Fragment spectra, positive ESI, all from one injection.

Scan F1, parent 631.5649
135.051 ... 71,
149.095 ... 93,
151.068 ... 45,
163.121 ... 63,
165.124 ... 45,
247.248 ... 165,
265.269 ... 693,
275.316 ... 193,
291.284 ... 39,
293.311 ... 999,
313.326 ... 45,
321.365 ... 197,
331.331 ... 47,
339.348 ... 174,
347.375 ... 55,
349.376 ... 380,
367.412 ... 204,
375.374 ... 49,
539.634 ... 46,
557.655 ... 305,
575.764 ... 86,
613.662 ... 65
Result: The ion is C41H75O4+. A better scan would help confirm this. RT = 72.0 min

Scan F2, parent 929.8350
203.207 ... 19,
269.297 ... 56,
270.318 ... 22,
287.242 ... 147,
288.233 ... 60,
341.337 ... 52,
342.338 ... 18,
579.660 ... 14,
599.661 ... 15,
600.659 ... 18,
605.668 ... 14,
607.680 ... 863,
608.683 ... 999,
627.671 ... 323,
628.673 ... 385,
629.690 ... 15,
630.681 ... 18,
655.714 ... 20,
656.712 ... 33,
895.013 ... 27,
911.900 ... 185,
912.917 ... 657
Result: Ion formula probably C59H110NO6+. What was isolated is the M+1 isotope of that ion. RT = 72.0 min

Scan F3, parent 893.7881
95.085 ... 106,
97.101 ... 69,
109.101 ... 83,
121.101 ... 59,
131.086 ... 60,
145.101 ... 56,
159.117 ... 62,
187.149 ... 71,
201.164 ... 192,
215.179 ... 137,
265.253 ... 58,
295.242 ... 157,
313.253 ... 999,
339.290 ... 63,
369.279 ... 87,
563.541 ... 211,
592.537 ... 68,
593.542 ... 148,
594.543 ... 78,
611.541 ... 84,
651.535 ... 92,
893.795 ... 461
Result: By mass alone: 159.117 C12H15+, 145.101 C11H13+, 131.086 C10H11+, 121.101 C9H13+, 109.101 C8H13+, 97.101 C7H13+, 95.085 C7H11+. RT = 71.7 min

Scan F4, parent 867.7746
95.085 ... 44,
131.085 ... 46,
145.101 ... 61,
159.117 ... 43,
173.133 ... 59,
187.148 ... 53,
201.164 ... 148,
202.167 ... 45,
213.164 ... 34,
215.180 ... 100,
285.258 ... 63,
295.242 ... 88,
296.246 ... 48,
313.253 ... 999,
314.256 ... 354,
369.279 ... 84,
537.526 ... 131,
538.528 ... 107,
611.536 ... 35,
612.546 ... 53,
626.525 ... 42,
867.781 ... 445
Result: By mass alone: 173.133 C13H17+, 145.101 C11H13+. RT = 71.7 min

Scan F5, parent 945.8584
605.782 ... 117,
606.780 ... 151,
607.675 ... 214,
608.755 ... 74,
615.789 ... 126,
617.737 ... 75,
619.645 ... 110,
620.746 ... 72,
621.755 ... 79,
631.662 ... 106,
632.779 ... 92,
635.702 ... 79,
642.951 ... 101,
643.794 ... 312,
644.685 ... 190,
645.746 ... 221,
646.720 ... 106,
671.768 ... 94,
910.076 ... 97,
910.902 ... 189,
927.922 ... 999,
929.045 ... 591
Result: The ion is C59H113N2O6+. This ion alone may not settle the call. RT = 71.9 min

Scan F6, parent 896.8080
254.283 ... 20,
293.253 ... 19,
311.354 ... 41,
551.611 ... 999 = C38H79O+,
557.659 ... 24,
564.724 ... 26,
565.718 ... 45,
609.581 ... 54 = C39H77O4+,
611.675 ... 63,
612.719 ... 25,
613.676 ... 89,
614.641 ... 35,
623.664 ... 131,
625.623 ... 221,
627.667 ... 16,
637.611 ... 43 = C41H81O4+,
639.614 ... 226,
640.783 ... 19,
653.557 ... 42,
878.000 ... 20,
879.035 ... 57,
879.867 ... 382
Result: Ion formula probably C58H106NO5+. A better scan would help confirm this. Confidence 0.72. RT = 71.8 min

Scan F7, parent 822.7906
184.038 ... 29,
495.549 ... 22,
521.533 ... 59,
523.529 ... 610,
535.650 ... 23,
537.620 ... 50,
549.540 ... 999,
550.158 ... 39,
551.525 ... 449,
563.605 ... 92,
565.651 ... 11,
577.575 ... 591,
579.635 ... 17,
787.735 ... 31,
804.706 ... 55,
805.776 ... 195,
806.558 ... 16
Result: Ion formula probably C52H104NO5+. A better scan would help confirm this. RT = 72.1 min

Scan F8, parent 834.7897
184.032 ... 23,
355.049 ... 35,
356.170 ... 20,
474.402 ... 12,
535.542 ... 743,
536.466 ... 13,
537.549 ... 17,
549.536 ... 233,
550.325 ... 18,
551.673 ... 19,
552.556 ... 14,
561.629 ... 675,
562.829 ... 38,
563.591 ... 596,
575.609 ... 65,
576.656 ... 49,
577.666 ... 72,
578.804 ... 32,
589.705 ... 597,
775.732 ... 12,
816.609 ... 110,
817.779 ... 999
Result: Ion formula probably C53H104NO5+. RT = 71.7 min

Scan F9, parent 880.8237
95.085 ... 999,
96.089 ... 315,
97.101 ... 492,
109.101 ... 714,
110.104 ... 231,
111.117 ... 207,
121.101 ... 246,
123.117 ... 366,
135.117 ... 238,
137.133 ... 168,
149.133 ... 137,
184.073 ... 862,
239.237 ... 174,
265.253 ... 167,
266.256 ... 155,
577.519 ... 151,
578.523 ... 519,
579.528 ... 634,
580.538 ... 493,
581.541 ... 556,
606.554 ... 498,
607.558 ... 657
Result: By mass alone: 149.133 C11H17+, 137.133 C10H17+, 135.117 C10H15+, 123.117 C9H15+, 121.101 C9H13+, 111.117 C8H15+, 109.101 C8H13+, 97.101 C7H13+, 95.085 C7H11+. RT = 71.8 min

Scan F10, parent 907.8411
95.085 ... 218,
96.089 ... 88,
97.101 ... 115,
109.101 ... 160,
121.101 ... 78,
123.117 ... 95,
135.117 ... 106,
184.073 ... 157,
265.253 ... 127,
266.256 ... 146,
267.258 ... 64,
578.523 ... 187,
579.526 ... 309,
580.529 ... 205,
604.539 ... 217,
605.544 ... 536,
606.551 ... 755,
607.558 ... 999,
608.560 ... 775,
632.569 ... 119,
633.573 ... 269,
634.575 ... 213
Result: The ion is C56H111N2O6+. This ion alone may not settle the call. RT = 71.9 min

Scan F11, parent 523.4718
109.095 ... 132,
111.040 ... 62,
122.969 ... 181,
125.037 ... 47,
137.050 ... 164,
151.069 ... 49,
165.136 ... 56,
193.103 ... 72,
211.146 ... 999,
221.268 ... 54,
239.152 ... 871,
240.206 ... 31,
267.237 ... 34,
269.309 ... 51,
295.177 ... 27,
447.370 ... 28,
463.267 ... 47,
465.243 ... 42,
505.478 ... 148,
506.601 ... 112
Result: The ion is C33H63O4+. A better scan would help confirm this. RT = 71.8 min

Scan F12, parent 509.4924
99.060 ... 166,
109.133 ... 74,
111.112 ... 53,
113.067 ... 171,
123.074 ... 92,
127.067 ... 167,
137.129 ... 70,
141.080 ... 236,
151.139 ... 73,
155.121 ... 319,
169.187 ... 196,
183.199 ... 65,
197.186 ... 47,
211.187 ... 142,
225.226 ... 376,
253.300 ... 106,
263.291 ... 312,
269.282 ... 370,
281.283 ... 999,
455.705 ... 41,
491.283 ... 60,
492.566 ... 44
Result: Ion formula probably C33H65O3+. RT = 71.7 min

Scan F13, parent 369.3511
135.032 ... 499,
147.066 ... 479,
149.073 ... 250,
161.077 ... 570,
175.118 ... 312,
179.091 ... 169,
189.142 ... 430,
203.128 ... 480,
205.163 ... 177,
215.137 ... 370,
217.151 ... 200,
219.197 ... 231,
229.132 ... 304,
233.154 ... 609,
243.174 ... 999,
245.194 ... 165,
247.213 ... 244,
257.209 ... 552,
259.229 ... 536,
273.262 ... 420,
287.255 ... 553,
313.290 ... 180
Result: The ion is C27H45+. A better scan would help confirm this. Some main peaks are unassigned, so the spectrum may be mixed. RT = 72.1 min

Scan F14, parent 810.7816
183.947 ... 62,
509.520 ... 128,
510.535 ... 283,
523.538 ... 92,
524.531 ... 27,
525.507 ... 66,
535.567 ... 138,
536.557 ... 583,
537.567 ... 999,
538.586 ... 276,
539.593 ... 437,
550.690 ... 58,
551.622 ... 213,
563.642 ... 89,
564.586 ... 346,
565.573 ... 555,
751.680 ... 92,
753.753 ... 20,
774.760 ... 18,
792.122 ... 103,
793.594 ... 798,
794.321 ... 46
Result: Ion formula probably C51H102NO5+. What was isolated is the M+2 isotope of that ion. RT = 71.8 min

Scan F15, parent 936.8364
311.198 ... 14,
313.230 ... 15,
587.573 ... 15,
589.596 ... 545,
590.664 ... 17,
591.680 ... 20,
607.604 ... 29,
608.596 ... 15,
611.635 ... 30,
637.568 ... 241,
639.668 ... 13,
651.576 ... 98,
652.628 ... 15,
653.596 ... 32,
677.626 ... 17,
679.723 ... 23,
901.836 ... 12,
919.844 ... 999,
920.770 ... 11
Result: Ion formula probably C61H110NO5+. A better scan would help confirm this. RT = 71.7 min

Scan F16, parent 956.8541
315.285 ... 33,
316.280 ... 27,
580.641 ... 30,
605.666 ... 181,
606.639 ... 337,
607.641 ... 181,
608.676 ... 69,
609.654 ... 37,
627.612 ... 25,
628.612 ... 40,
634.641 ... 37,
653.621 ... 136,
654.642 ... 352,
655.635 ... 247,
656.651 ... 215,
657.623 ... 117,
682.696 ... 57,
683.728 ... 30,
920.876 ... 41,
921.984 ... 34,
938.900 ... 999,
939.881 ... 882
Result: Ion formula probably C61H112NO6+. What was isolated is the M+2 isotope of that ion. RT = 71.8 min

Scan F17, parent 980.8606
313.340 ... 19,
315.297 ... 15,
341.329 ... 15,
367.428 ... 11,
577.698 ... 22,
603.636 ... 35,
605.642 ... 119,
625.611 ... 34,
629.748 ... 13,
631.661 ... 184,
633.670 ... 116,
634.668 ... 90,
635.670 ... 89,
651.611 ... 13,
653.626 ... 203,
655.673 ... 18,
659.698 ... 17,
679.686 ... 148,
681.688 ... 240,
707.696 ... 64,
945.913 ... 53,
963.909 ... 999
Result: Ion formula probably C63H114NO6+. RT = 71.7 min

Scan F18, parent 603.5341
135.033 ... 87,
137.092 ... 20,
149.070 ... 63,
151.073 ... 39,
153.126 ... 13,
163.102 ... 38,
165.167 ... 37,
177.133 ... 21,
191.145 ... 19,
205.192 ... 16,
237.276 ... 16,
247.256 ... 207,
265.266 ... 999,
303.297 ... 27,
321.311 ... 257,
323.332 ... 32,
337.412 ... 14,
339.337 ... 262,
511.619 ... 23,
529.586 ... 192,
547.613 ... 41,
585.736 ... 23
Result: The ion is C39H71O4+. A better scan would help confirm this. RT = 71.9 min

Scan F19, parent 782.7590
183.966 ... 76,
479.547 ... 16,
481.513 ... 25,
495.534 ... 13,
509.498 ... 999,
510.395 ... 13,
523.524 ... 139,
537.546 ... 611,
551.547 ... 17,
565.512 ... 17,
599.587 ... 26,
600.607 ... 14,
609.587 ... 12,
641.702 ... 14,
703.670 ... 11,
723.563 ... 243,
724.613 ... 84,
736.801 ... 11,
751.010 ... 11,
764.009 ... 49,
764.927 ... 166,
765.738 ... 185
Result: Ion formula probably C49H100NO5+. A better scan would help confirm this. RT = 71.7 min

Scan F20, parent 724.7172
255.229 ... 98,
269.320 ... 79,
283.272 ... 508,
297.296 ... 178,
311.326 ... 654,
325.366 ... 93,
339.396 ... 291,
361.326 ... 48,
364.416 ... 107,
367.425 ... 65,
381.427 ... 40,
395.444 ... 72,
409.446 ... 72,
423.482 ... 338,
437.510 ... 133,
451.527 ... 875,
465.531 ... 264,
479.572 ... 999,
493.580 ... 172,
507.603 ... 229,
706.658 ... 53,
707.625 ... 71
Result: Ion formula probably C46H94NO4+. RT = 71.9 min

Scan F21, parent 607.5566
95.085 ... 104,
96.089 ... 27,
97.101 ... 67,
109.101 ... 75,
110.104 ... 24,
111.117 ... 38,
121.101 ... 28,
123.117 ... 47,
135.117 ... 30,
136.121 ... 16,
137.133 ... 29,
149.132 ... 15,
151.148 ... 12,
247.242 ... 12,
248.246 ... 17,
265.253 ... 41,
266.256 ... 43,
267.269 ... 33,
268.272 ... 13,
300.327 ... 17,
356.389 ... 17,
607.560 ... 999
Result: Ion formula probably C39H73O4+. What was isolated is the M+2 isotope of that ion. Confidence 0.52. RT = 72.0 min

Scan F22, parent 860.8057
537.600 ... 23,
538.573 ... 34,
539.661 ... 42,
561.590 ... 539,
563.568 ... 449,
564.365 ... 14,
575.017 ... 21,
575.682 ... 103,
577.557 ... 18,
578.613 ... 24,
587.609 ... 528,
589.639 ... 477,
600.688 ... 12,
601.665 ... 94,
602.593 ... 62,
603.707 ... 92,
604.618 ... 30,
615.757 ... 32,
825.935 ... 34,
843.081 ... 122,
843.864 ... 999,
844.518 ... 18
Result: Ion formula probably C55H106NO5+. A better scan would help confirm this. RT = 71.8 min

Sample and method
Organism: Homo sapiens
Instrument: LTQ Orbitrap Velos
Preparation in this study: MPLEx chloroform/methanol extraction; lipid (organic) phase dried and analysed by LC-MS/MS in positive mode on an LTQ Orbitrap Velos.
Sample: treatment: mock infection; material: Calu-3 2B4 cells; method: lipidomics, positive mode; time: 3 hours
Data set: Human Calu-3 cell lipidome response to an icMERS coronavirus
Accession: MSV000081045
